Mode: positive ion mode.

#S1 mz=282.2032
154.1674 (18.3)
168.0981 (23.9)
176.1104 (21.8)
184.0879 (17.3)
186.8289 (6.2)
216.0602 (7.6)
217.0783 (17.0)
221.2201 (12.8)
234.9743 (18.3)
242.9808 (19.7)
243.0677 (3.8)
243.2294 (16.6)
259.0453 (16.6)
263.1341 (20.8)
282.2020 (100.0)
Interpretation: Best ion formula, uncertain: C14H29NNaO3+. Another ion of the same compound would help confirm this. Some main peaks are unassigned, so the spectrum may be mixed. RT = 4.5 min

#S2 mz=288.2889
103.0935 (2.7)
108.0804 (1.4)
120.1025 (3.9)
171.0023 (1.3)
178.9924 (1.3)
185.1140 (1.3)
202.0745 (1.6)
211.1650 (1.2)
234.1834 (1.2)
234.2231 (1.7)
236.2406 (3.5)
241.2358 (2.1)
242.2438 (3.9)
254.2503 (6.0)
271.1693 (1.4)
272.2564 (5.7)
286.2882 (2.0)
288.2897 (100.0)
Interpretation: Best ion formula, uncertain: C17H38NO2+. RT = 4.8 min

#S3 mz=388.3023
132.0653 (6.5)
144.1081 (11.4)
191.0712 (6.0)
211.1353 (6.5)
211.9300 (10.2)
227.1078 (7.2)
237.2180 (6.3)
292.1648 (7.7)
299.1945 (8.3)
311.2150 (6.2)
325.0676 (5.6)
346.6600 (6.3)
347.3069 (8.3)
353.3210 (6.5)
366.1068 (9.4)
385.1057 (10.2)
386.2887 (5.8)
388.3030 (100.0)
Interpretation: By mass alone: 132.0653 C5H10NO3+. RT = 5.0 min

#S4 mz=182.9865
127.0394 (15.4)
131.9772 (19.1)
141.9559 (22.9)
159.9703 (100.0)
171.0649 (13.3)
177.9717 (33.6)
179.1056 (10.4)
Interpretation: Reads as inorganic or metal-containing ion. (p = 0.80). RT = 5.1 min

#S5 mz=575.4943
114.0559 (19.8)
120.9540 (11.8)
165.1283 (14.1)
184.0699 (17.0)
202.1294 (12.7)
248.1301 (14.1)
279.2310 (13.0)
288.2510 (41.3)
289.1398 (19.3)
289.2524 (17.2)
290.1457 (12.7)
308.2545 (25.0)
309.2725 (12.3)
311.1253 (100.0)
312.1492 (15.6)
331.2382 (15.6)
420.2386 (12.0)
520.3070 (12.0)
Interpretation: By mass alone: 165.1283 C11H17O+, 114.0559 C5H8NO2+. RT = 5.3 min

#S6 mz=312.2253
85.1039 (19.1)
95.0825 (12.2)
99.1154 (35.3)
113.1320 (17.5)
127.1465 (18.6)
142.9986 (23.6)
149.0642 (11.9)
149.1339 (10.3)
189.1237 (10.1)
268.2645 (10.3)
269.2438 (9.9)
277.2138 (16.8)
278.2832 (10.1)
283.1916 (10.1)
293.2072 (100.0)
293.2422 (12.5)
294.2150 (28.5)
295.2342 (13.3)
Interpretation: Losses from the precursor: H2O to 294.2150. By mass alone: 127.1465 C9H19+, 113.1320 C8H17+, 99.1154 C7H15+. Tentative formulas, best first: C16H30N3O3+ (49% of fragment height). RT = 5.7 min

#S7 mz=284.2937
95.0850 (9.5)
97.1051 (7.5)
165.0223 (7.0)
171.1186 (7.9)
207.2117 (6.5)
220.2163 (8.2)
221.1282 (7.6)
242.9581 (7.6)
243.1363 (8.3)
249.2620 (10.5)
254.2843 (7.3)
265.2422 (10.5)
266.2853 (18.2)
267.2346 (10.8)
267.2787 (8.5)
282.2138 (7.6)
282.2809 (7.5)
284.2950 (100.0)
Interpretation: Ion C18H38NO+, likely [M+H]+ of C18H37NO; structure open. RT = 5.7 min

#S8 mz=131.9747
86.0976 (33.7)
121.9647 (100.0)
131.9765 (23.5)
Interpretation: Probably not a sample metabolite as such: iron adduct ion, FeC2H6NO2+. A better scan would help confirm this. (p = 0.90). RT = 5.8 min

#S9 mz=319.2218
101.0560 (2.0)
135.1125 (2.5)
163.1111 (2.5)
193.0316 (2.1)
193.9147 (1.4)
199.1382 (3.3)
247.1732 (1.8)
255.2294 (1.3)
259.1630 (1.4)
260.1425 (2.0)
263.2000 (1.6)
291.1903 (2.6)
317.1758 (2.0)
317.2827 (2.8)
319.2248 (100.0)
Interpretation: Best ion formula, uncertain: C18H32NaO3+. Another ion of the same compound would help confirm this. RT = 7.0 min

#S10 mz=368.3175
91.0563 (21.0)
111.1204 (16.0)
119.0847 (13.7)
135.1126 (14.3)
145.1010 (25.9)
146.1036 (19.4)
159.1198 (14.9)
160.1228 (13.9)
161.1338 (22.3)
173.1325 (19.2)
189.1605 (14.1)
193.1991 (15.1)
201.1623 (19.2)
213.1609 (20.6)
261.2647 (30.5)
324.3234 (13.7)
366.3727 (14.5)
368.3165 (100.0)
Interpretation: By mass alone: 145.1010 C11H13+. RT = 8.0 min

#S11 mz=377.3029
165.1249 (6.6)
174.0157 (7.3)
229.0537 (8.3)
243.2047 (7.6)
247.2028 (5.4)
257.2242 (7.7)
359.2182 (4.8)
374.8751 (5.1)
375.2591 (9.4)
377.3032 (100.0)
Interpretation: Best ion formula, uncertain: C22H42NaO3+. Another ion of the same compound would help confirm this. RT = 8.3 min

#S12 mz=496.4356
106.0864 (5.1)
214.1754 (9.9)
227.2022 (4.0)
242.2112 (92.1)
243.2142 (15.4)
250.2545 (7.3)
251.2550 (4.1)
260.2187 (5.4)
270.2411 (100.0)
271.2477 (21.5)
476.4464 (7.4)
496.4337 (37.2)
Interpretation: Tentative formulas, best first: C30H58NO4+ (46% of fragment height). Assuming C30H58NO4+: main product ions: 270.2411 C16H32NO2+, 250.2545 C17H32N+, 242.2112 C14H28NO2+, 106.0864 C4H12NO2+. RT = 8.8 min

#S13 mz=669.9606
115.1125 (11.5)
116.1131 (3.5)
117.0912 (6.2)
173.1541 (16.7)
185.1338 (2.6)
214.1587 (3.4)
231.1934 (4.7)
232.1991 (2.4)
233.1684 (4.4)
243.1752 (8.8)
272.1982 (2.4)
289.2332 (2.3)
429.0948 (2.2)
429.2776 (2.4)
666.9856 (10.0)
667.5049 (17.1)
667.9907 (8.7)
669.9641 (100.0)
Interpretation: By mass alone: 173.1541 C10H21O2+, 115.1125 C7H15O+. RT = 9.3 min

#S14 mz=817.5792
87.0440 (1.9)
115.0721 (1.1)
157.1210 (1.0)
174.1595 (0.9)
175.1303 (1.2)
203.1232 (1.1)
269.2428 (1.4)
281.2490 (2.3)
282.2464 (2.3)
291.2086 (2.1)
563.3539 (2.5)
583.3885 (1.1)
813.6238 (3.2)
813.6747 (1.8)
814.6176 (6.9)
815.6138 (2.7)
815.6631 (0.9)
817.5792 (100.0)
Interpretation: Best ion formula, uncertain: C48H81O10+. This spectrum alone may not be enough to confirm it. RT = 9.4 min

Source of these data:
Organism or sample type: Homo sapiens
Mass spectrometer: maXis
Preparation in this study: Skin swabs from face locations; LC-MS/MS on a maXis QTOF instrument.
This injection: time: day 14, 84 hours after use; material: facial skin swab; treatment: Colgate facial cleanser
Title: Colgate facial cleanser longitudinal study Skin samples
MassIVE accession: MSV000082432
